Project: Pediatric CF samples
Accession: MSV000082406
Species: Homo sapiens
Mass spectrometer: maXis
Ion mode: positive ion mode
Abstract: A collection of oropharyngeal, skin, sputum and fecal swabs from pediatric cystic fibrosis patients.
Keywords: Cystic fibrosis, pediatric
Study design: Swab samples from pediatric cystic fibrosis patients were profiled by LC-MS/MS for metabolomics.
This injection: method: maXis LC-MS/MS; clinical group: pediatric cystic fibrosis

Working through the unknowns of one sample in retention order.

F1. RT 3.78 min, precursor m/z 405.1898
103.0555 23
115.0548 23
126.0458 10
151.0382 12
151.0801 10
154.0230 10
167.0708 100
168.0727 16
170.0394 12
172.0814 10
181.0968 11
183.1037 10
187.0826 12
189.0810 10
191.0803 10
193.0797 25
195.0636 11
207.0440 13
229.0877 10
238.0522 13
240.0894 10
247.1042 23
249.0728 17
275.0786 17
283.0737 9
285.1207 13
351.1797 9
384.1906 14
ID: The ion is C22H29O7+. A better scan would help confirm this.

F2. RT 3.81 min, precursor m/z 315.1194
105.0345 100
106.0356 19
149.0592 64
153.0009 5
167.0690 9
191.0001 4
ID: C16H20NaO5+; most likely C16H20O5 as [M+Na]+. No structure assigned.

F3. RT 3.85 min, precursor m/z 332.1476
77.0426 5
105.0341 84 C7H5O+ benzoyl
106.0374 11
109.0628 4
149.0597 100 C9H9O2+ (piece *CCOC(=O)c1ccccc1)
150.0620 12
ID: Likely Diethylene glycol dibenzoate, O=C(OCCOCCOC(=O)c1ccccc1)c1ccccc1 (C18H18O5, [M+NH4]+). A better scan would help confirm this. Confidence 0.78.
Candidates for C18H18O5 [M+NH4]+, with the chance of each: Diethylene glycol dibenzoate, O=C(OCCOCCOC(=O)c1ccccc1)c1ccccc1: 0.78 | other: 0.22

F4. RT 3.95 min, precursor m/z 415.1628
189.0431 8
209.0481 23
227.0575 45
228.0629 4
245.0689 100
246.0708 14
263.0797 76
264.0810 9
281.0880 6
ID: Candidate ion formulas, none certain: C17H27N4O6S+ (100% of fragment height).

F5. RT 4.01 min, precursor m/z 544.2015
181.0486 100 C9H9O4+
182.0526 7
185.0804 24 C9H13O4+
199.0606 6
275.0873 4
325.0878 9
337.1017 35
ID: [M+NH4]+ of C24H30O13; a weak lead is COc1cc(C(=O)OCC2OC(Oc3cc(OC)c(OC)c(OC)c3)C(O)C(O)C2O)cc(OC)c1O or something close to it. Likely class: Tannins. Confidence 0.52.
Candidates for C24H30O13 [M+NH4]+, with the chance of each: COc1cc(C(=O)OCC2OC(Oc3cc(OC)c(OC)c(OC)c3)C(O)C(O)C2O)cc(OC)c1O: 0.20 | COc1cc(C(=O)OCC2OC(Oc3c(OC)cc(CO)cc3OC)C(O)C(O)C2O)cc(OC)c1O (in silico): 0.06 | other: 0.74

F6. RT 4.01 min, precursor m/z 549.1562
181.0482 5 C9H9O4+
233.0779 13 C11H14NaO4+
337.1023 100 C18H18NaO5+
338.1083 14
365.1345 9 C20H22NaO5+
549.1542 69 C24H30NaO13+ precursor
ID: [M+Na]+ of C24H30O13; a weak lead is COc1cc(C(=O)OCC2OC(Oc3cc(OC)c(OC)c(OC)c3)C(O)C(O)C2O)cc(OC)c1O or something close to it. Likely class: Tannins. Another ion of the same compound would help confirm this. Confidence 0.52.

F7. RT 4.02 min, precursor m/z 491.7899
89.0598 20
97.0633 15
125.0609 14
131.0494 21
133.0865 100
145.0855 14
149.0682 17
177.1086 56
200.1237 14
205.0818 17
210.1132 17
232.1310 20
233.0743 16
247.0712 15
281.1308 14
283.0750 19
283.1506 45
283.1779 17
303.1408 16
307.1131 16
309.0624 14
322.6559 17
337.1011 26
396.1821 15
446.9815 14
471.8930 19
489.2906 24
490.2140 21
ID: By mass alone: 145.0855 C7H13O3+, 89.0598 C4H9O2+. Commonly read as 89.0598 (polyethylene glycol unit), though other structures fit.

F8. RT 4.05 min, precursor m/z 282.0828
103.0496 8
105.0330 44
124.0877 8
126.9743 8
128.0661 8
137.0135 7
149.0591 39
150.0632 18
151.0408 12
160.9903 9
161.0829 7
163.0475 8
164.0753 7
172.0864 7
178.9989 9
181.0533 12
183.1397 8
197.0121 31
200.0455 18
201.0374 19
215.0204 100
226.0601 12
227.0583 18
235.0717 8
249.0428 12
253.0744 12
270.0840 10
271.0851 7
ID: By mass alone: 103.0496 C3H7N2O2+. Candidate ion formulas, none certain: C10H12N5O5+ (46% of fragment height).

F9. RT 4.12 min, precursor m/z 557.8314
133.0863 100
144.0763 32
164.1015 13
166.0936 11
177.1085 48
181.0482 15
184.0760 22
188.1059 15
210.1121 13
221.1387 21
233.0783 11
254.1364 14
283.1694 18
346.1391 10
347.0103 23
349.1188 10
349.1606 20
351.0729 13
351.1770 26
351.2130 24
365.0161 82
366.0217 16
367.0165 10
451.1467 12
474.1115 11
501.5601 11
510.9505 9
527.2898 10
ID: By mass alone: 144.0763 C5H10N3O2+, 133.0863 C6H13O3+. Commonly read as 133.0863 (polyethylene glycol unit), though other structures fit.

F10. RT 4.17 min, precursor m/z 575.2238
233.0771 10 C11H14NaO4+
261.1131 8
337.1024 13 C18H18NaO5+
365.1349 100 C20H22NaO5+
366.1396 23
ID: C31H36NaO9+; most likely C31H36O9 as [M+Na]+. No structure assigned. A better scan would help confirm this. Confidence 0.74.

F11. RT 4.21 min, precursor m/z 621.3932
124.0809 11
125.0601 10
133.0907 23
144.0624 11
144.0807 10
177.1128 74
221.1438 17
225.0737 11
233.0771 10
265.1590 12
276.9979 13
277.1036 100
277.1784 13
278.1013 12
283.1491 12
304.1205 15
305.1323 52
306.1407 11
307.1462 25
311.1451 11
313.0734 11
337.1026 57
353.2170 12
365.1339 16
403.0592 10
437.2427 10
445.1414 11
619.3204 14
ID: By mass alone: 144.0807 C10H10N+, 125.0601 C7H9O2+.

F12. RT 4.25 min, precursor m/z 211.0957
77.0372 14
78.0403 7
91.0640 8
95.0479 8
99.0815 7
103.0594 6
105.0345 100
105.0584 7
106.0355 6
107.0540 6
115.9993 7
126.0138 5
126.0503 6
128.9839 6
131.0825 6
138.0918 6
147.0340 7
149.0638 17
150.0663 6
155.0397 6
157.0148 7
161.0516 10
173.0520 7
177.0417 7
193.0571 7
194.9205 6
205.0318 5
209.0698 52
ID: Best ion formula, uncertain: C11H15O4+.

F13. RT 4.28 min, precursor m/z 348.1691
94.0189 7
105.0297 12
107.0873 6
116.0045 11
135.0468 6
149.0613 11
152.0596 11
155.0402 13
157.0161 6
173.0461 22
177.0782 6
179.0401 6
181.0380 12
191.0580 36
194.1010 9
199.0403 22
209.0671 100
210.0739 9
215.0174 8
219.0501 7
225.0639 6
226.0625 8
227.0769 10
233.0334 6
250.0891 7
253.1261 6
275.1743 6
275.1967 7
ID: Best ion formula, uncertain: C21H22N3O2+. A better scan would help confirm this. Much of the strong signal is not assigned to this ion.

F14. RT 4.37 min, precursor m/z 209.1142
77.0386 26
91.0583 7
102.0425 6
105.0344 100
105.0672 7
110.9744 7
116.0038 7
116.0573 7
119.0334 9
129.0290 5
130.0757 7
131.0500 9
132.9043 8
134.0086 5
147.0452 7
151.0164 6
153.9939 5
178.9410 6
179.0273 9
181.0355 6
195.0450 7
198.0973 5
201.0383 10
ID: Best ion formula, uncertain: C10H18NaO3+. A better scan would help confirm this.

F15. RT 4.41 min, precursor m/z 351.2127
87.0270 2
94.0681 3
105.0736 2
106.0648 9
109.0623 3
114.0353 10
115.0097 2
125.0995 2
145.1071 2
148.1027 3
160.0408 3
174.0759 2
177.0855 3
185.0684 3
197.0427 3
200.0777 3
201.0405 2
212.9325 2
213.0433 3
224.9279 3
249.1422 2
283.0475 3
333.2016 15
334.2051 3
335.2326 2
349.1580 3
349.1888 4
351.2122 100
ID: Losses from the precursor: H2O to 333.2016. By mass alone: 145.1071 C5H13N4O+, 106.0648 C7H8N+.

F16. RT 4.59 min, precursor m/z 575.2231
149.0593 10 C9H9O2+
233.0796 6 C13H13O4+
261.1079 18 C13H18NaO4+
263.1545 6
337.1000 27
338.1064 9
365.1339 100 C20H22NaO5+
366.1342 12
383.1681 4
423.1948 5 C29H27O3+
ID: C31H36NaO9+; most likely C31H36O9 as [M+Na]+. No structure assigned. Confidence 0.73.

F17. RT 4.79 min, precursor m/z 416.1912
99.0517 10
105.0332 53 C7H5O+
109.0747 9
123.0815 9
129.0697 10 C10H9+
135.1212 13
145.0489 12 C6H9O4+
149.0595 100 C9H9O2+
173.0112 10
173.9640 9
175.0638 9
178.0957 10
183.0317 9
187.1480 11 C14H19+
191.1476 10
197.0124 10
203.0592 9
215.0185 16
216.1247 9
217.0262 13
217.0764 14 C15H9N2+
233.1117 12 C9H17N2O5+
233.1522 13 C15H21O2+
239.0685 10
266.1348 11
269.1755 9 C16H21N4+
369.1534 11 C19H21N4O4+
399.1146 9
ID: Best ion formula, uncertain: C20H26N5O5+. Confidence 0.58.
Candidates for C20H25N5O5 [M+H]+, with the chance of each: Cn1c(=O)c2c(ncn2CCN(CCO)CCOC(=O)c2ccccc2)n(C)c1=O (in silico): 0.11 | other: 0.89

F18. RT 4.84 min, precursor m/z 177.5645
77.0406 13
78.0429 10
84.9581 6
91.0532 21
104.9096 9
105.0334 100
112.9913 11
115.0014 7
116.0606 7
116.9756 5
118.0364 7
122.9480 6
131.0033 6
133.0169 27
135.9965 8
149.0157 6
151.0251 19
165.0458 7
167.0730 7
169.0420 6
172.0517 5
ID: Unknown.

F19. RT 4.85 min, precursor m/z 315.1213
105.0335 98 C7H5O+
106.0351 11
129.0689 5 C10H9+
149.0592 100 C9H9O2+
150.0609 5
199.0430 9
ID: Likely Diethylene glycol dibenzoate, O=C(OCCOCCOC(=O)c1ccccc1)c1ccccc1 or a close isomer (C18H18O5, [M+H]+). Likely class: Benzene and substituted derivatives. Confidence 0.82.
Candidates for C18H18O5 [M+H]+, with the chance of each: Diethylene glycol dibenzoate, O=C(OCCOCCOC(=O)c1ccccc1)c1ccccc1: 0.47 | other: 0.53
